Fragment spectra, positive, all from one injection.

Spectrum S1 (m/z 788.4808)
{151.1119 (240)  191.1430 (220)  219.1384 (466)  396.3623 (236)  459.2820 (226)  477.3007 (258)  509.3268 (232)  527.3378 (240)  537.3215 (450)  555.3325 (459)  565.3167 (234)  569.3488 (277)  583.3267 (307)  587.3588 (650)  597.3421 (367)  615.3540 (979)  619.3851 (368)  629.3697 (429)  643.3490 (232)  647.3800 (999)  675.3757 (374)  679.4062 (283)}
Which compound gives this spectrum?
Low-mass fragments fit 151.1119 C10H15O+. Retention time: 639 s.

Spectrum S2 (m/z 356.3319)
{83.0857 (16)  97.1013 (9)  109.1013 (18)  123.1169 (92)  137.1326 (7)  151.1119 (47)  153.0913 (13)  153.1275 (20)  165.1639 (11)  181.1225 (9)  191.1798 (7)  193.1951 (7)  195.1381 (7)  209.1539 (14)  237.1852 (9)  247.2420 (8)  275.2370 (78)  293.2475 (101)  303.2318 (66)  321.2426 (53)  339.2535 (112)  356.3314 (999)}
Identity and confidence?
Low-mass fragments fit 165.1639 C12H21+, 153.1275 C10H17O+, 151.1119 C10H15O+, 137.1326 C10H17+, 123.1169 C9H15+, 109.1013 C8H13+, 97.1013 C7H13+, 83.0857 C6H11+. Retention time: 629 s.

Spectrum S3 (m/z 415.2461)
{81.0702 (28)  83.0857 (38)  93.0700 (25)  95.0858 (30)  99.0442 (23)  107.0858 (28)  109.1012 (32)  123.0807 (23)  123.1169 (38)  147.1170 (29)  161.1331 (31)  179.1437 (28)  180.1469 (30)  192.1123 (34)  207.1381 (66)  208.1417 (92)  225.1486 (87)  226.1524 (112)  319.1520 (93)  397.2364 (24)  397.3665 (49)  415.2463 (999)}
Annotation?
Low-mass fragments fit 161.1331 C12H17+, 147.1170 C11H15+, 123.1169 C9H15+, 123.0807 C8H11O+, 109.1012 C8H13+, 107.0858 C8H11+, 99.0442 C5H7O2+, 95.0858 C7H11+, 93.0700 C7H9+, 83.0857 C6H11+, 81.0702 C6H9+. Retention time: 631 s.

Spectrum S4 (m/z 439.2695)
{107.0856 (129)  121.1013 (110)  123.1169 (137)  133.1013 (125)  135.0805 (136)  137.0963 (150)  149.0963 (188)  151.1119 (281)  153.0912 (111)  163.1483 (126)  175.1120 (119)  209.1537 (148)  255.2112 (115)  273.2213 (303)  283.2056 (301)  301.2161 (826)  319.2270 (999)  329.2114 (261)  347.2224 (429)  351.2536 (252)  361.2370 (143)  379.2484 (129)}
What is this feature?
Low-mass fragments fit 163.1483 C12H19+, 151.1119 C10H15O+, 149.0963 C10H13O+, 137.0963 C9H13O+, 135.0805 C9H11O+, 133.1013 C10H13+, 123.1169 C9H15+, 121.1013 C9H13+, 107.0856 C8H11+. Retention time: 627 s.

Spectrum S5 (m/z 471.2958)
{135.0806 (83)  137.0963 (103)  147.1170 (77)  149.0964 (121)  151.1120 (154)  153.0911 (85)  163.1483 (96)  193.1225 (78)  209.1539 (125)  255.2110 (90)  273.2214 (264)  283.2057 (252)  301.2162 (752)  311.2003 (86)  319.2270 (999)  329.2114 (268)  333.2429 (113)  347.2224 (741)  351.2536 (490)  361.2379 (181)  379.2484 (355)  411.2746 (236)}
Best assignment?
Low-mass fragments fit 163.1483 C12H19+, 151.1120 C10H15O+, 149.0964 C10H13O+, 147.1170 C11H15+, 137.0963 C9H13O+, 135.0806 C9H11O+. Retention time: 627 s.

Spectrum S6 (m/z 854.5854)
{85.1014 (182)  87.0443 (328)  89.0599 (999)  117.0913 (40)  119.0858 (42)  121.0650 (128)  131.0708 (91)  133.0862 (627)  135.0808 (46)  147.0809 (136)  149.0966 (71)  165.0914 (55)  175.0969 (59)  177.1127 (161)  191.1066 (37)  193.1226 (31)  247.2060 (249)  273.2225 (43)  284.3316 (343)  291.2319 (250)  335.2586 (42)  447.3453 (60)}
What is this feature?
Low-mass fragments fit 149.0966 C10H13O+, 133.0862 C6H13O3+, 131.0708 C6H11O3+, 121.0650 C8H9O+, 89.0599 C4H9O2+, 87.0443 C4H7O2+, 85.1014 C6H13+. Retention time: 635 s.

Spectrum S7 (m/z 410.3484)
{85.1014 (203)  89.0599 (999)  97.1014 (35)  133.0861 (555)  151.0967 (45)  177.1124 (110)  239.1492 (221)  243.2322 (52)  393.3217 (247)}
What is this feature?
Low-mass fragments fit 133.0861 C6H13O3+, 89.0599 C4H9O2+, 85.1014 C6H13+. Retention time: 638 s.

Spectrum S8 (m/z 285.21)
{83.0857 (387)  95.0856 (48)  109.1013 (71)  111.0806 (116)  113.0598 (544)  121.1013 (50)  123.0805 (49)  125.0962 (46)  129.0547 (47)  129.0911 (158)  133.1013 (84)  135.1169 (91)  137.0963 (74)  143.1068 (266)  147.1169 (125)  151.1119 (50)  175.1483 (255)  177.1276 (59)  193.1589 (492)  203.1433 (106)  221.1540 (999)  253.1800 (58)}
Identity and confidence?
Low-mass fragments fit 135.1169 C10H15+, 109.1013 C8H13+, 83.0857 C6H11+. Retention time: 628 s.

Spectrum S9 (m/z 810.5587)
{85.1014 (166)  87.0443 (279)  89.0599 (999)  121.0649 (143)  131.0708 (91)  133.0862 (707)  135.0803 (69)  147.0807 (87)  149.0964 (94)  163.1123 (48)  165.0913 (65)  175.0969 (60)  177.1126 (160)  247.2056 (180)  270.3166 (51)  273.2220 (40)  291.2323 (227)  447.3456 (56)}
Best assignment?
Low-mass fragments fit 149.0964 C10H13O+, 133.0862 C6H13O3+, 131.0708 C6H11O3+, 121.0649 C8H9O+, 89.0599 C4H9O2+, 87.0443 C4H7O2+, 85.1014 C6H13+. Retention time: 636 s.

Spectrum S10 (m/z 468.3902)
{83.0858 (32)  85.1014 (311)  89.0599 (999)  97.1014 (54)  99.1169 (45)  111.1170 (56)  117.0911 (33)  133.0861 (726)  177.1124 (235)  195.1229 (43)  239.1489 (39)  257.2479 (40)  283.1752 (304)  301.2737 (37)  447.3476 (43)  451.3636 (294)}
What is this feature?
Low-mass fragments fit 133.0861 C6H13O3+, 111.1170 C8H15+, 97.1014 C7H13+, 89.0599 C4H9O2+, 85.1014 C6H13+. Retention time: 637 s.

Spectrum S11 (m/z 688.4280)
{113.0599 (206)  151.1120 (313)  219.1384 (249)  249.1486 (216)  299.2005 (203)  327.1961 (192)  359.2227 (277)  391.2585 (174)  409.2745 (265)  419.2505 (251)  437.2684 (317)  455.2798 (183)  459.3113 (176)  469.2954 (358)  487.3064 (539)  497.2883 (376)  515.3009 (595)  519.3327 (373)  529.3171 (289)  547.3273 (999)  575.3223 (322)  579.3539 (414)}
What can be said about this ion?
Low-mass fragments fit 151.1120 C10H15O+, 113.0599 C6H9O2+. Retention time: 631 s.

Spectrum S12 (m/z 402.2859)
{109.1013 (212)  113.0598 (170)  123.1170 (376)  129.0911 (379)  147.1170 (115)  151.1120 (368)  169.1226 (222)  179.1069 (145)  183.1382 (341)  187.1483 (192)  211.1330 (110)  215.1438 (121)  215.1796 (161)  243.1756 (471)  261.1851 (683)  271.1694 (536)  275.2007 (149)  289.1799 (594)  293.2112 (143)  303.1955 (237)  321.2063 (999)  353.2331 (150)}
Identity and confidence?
Low-mass fragments fit 169.1226 C10H17O2+, 151.1120 C10H15O+, 147.1170 C11H15+, 129.0911 C7H13O2+, 123.1170 C9H15+, 113.0598 C6H9O2+, 109.1013 C8H13+. Retention time: 638 s.

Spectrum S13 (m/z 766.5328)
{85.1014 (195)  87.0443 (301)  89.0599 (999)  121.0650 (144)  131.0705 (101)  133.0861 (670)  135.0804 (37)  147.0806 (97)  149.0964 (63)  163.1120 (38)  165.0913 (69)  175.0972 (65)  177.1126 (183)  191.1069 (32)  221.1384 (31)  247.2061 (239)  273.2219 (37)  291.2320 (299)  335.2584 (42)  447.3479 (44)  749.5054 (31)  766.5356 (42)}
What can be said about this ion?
Low-mass fragments fit 149.0964 C10H13O+, 133.0861 C6H13O3+, 131.0705 C6H11O3+, 121.0650 C8H9O+, 89.0599 C4H9O2+, 87.0443 C4H7O2+, 85.1014 C6H13+. Retention time: 636 s.

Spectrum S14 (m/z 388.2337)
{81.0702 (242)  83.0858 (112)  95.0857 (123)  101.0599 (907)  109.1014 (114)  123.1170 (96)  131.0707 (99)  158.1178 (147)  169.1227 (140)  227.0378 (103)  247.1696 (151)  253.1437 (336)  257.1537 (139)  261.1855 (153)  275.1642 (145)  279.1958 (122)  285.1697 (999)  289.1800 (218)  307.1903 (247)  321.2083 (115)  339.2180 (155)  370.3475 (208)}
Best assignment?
Low-mass fragments fit 169.1227 C10H17O2+, 158.1178 C8H16NO2+, 131.0707 C6H11O3+, 123.1170 C9H15+, 109.1014 C8H13+, 101.0599 C5H9O2+, 95.0857 C7H11+, 83.0858 C6H11+, 81.0702 C6H9+. Retention time: 628 s.

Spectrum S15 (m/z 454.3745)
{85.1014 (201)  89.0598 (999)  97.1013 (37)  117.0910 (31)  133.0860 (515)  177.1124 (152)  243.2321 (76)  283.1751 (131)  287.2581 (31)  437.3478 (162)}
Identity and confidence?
Low-mass fragments fit 133.0860 C6H13O3+, 89.0598 C4H9O2+, 85.1014 C6H13+. Retention time: 637 s.

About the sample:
Source given for the study: environmental samples
Instrument: Q Exactive
Preparation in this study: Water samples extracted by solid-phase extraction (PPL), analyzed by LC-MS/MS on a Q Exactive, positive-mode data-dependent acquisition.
Setting: coral reef, Moorea
Material: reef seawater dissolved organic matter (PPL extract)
Extract: solid-phase extraction (PPL)
Data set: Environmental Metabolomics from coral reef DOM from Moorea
